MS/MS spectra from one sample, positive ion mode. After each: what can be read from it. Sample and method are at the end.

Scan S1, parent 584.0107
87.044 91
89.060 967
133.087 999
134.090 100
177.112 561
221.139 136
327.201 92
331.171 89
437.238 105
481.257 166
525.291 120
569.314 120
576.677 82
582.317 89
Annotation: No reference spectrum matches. No confident formula. Small ions: 89.060 C4H9O2+, 87.044 C4H7O2+. Retention 3.8 min.

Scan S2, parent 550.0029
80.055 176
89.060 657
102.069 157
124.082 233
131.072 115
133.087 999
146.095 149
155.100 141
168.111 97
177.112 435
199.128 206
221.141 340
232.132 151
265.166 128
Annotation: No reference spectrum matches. No confident formula. Small ions: 131.072 C6H11O3+, 89.060 C4H9O2+. Retention 4.0 min.

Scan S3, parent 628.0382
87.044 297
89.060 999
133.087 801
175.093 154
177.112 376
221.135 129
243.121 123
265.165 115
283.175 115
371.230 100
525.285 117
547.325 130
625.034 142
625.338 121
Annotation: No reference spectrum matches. No confident formula. Small ions: 89.060 C4H9O2+, 87.044 C4H7O2+. Retention 3.9 min.

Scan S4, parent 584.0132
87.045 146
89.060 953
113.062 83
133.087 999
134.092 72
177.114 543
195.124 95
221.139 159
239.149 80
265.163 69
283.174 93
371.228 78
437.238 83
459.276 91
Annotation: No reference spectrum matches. No confident formula. Small ions: 89.060 C4H9O2+, 87.045 C4H7O2+. Retention 3.9 min.

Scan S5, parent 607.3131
164.073 82
180.102 999 C10H14NO2+
181.105 99
287.150 69 C14H23O6+
301.155 356 C17H21N2O3+
302.158 70
303.170 462 C17H23N2O3+
304.172 128
315.133 120
317.149 537 C14H23NO7+•
318.154 185
484.235 84 C27H34NO7+
485.242 120 C25H33N4O6+
607.320 469 C33H43N4O7+ (precursor)
Annotation: C33H43N4O7+; most likely C33H42N4O7 as [M+H]+. No structure assigned. Likely class: Tetrapyrroles and derivatives. Retention 4.0 min.

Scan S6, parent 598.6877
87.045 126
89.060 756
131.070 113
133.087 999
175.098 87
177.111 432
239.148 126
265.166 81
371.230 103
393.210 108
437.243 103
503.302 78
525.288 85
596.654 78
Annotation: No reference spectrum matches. No confident formula. Small ions: 89.060 C4H9O2+, 87.045 C4H7O2+. Retention 3.8 min.

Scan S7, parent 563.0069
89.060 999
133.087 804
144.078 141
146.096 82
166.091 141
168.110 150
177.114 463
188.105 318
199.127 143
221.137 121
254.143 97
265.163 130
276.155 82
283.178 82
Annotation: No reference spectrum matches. No confident formula. Small ions: 89.060 C4H9O2+. Retention 4.0 min.

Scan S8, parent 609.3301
89.060 140
124.074 90
177.115 83
179.095 92
180.102 999 C10H14NO2+
181.105 225
232.133 89
303.173 841 C17H23N2O3+
304.176 189
484.250 90 C31H34NO4+
485.250 106
527.198 93
607.300 121
609.326 316 C33H45N4O7+ (precursor)
Annotation: Ion formula probably C33H45N4O7+. Likely class: Tetrapyrroles and derivatives. Retention 4.2 min.

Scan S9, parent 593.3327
211.124 60 C14H15N2+
285.161 113 C17H21N2O2+
343.166 999 C19H23N2O4+
344.172 651 C14H24N4O6+•
345.177 153
466.234 51 C26H32N3O5+
468.251 93 C26H34N3O5+
469.255 71
470.262 101
591.317 635
593.332 951 C33H45N4O6+ (precursor)
Annotation: C33H45N4O6+; most likely C33H44N4O6 as [M+H]+. No structure assigned. Likely class: Tetrapyrroles and derivatives. Retention 4.0 min.
Ranked candidates for C33H44N4O6 [M+H]+: 0.12 CCC1=C(C)C(=O)NC1CC1=NC(=Cc2[nH]c(CC3NC(=O)C(CC)C3C)c(C)c2CCC(=O)O)C(CCC(=O)O)=C1C (in silico); 0.04 CCC=C(C)C(Cc1[nH]c(C=C2N=C(CC3NC(=O)C(C)=C3CC)C(C)=C2CCC(=O)O)c(CCC(=O)O)c1C)NC=O; 0.84 not listed

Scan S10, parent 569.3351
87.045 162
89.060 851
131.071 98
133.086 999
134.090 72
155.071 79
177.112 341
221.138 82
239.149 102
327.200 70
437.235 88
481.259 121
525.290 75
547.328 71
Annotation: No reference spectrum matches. No confident formula. Small ions: 155.071 C8H11O3+, 89.060 C4H9O2+, 87.045 C4H7O2+. Retention 3.8 min.

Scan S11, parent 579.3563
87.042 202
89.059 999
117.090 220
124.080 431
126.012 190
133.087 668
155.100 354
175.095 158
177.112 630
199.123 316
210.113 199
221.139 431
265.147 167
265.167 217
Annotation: Ion formula probably C32H51O9+. A better scan would help confirm this. Retention 4.1 min.

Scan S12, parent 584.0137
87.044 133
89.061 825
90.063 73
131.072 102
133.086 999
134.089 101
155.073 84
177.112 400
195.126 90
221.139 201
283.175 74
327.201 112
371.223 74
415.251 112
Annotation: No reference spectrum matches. No confident formula. Small ions: 89.061 C4H9O2+, 87.044 C4H7O2+. Retention 3.9 min.

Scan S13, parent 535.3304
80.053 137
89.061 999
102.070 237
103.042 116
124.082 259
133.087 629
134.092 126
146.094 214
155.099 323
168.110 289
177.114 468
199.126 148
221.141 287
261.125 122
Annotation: Ion formula probably C30H47O8+. A better scan would help confirm this. Much of the strong signal is not assigned to this ion. Retention 4.0 min.

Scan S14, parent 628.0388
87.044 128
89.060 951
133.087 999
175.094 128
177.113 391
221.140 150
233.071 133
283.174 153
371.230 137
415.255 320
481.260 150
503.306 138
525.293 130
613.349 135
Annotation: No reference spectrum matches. No confident formula. Small ions: 89.060 C4H9O2+, 87.044 C4H7O2+. Retention 3.9 min.

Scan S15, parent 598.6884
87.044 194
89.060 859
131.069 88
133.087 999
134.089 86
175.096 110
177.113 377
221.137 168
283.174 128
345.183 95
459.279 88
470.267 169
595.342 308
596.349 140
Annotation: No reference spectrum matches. No confident formula. Small ions: 89.060 C4H9O2+, 87.044 C4H7O2+. Retention 3.9 min.

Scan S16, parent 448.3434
128.073 53
428.320 88
430.333 999 C27H44NO3+ loss of H2O
431.336 340
432.338 66
448.343 326 C27H46NO4+ (precursor)
Annotation: Composition C27H46NO4+; not identified further. A better scan would help confirm this. Retention 3.9 min.

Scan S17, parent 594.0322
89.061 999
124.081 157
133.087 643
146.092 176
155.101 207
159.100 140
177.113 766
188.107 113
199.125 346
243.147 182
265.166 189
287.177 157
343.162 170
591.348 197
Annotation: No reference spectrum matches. No confident formula. Small ions: 89.061 C4H9O2+. Retention 4.1 min.

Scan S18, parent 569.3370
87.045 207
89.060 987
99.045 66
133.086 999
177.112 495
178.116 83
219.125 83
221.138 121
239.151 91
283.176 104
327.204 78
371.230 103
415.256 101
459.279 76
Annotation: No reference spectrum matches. No confident formula. Small ions: 99.045 C5H7O2+, 89.060 C4H9O2+, 87.045 C4H7O2+. Retention 3.8 min.

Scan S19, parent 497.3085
89.061 913
124.082 387
133.087 999
146.095 193
155.101 197
166.091 203
177.113 599
221.139 203
265.170 209
396.326 468
397.334 193 C24H45O4+ loss of C3O4
414.339 888
415.342 333
494.298 380
Annotation: Ion formula probably C27H45O8+. A better scan would help confirm this. Retention 3.9 min.

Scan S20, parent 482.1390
260.059 65
341.154 62
384.172 234 C21H23FN3O3+ loss of H2O4S
385.174 59
402.182 999 C21H25FN3O4+ loss of SO3
403.186 235
404.193 43
Annotation: C21H25FN3O7S+; most likely C21H24FN3O7S as [M+H]+. No structure assigned. Retention 3.8 min.
Ranked candidates for C21H24FN3O7S [M+H]+: 0.50 COc1c(N2CC3CCCN(S(=O)(=O)O)C3C2)c(F)cc2c(=O)c(C(=O)O)cn(C3CC3)c12; 0.17 COc1c(N2CC3CCCNC3C2)c(F)cc2c(=O)c(C(=O)OS(=O)(=O)O)cn(C3CC3)c12; 0.33 not listed

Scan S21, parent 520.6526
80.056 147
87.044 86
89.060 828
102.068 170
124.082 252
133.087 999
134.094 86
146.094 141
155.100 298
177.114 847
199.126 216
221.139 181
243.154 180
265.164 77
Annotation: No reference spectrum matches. No confident formula. Small ions: 89.060 C4H9O2+, 87.044 C4H7O2+. Retention 4.0 min.

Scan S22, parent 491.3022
80.055 162
87.046 171
89.060 887
102.068 211
124.082 382
133.086 999
146.091 122
155.100 219
168.109 128
177.112 539
199.126 153
232.126 139 C18H16+•
396.328 300
414.336 517
Annotation: Ion formula probably C28H43O7+. A better scan would help confirm this. Retention 3.9 min.

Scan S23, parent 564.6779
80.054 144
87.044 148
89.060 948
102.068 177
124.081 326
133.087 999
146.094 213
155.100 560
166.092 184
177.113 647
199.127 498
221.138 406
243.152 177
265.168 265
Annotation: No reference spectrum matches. No confident formula. Small ions: 89.060 C4H9O2+, 87.044 C4H7O2+. Retention 4.0 min.

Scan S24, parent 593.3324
89.060 124
133.085 61
211.122 51
225.140 50 C15H17N2+
285.159 64
343.166 999 C19H23N2O4+
344.172 557 C14H24N4O6+•
345.177 142
467.245 61 C28H35O6+
468.247 58
469.258 59
470.260 67
591.320 440
593.334 425 C33H45N4O6+ (precursor)
Annotation: C33H45N4O6+; most likely C33H44N4O6 as [M+H]+. No structure assigned. Likely class: Tetrapyrroles and derivatives. Retention 3.9 min.
Ranked candidates for C33H44N4O6 [M+H]+: 0.12 CCC1=C(C)C(=O)NC1CC1=NC(=Cc2[nH]c(CC3NC(=O)C(CC)C3C)c(C)c2CCC(=O)O)C(CCC(=O)O)=C1C (in silico); 0.04 CCC=C(C)C(Cc1[nH]c(C=C2N=C(CC3NC(=O)C(C)=C3CC)C(C)=C2CCC(=O)O)c(CCC(=O)O)c1C)NC=O; 0.84 not listed

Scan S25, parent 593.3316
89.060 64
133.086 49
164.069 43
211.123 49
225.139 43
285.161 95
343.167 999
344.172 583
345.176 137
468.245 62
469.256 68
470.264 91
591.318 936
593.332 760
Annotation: C33H45N4O6+; most likely C33H44N4O6 as [M+H]+. No structure assigned. Retention 3.9 min.

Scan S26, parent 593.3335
283.144 54 C17H19N2O2+
285.161 61 C17H21N2O2+
343.166 999 C19H23N2O4+
344.172 655 C14H24N4O6+•
345.178 175
468.248 63
469.259 73
470.260 70
591.318 572
593.332 794 C33H45N4O6+ (precursor)
Annotation: C33H45N4O6+; most likely C33H44N4O6 as [M+H]+. No structure assigned. Likely class: Tetrapyrroles and derivatives. Retention 3.9 min.
Ranked candidates for C33H44N4O6 [M+H]+: 0.12 CCC1=C(C)C(=O)NC1CC1=NC(=Cc2[nH]c(CC3NC(=O)C(CC)C3C)c(C)c2CCC(=O)O)C(CCC(=O)O)=C1C (in silico); 0.04 CCC=C(C)C(Cc1[nH]c(C=C2N=C(CC3NC(=O)C(C)=C3CC)C(C)=C2CCC(=O)O)c(CCC(=O)O)c1C)NC=O; 0.84 not listed

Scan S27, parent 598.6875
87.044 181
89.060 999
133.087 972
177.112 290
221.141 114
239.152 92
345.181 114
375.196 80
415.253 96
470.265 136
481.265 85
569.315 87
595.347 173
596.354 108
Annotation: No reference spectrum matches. No confident formula. Small ions: 89.060 C4H9O2+, 87.044 C4H7O2+. Retention 3.9 min.

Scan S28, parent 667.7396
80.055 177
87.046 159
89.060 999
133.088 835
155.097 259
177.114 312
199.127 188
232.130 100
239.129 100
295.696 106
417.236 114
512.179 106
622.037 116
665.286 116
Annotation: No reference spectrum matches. No confident formula. Small ions: 89.060 C4H9O2+. Retention 4.2 min.

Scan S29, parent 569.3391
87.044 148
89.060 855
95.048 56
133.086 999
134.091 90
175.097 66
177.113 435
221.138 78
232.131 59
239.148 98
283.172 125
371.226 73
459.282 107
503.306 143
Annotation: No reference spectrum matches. No confident formula. Small ions: 89.060 C4H9O2+, 87.044 C4H7O2+. Retention 3.9 min.

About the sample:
Organism: Homo sapiens
Instrument: maXis
Study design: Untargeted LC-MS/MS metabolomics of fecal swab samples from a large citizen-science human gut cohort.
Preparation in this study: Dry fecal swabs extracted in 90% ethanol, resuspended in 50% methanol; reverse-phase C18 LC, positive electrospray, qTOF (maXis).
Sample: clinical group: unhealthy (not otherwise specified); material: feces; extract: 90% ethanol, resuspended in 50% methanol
Title: AmericanGut3K dataset
Accession: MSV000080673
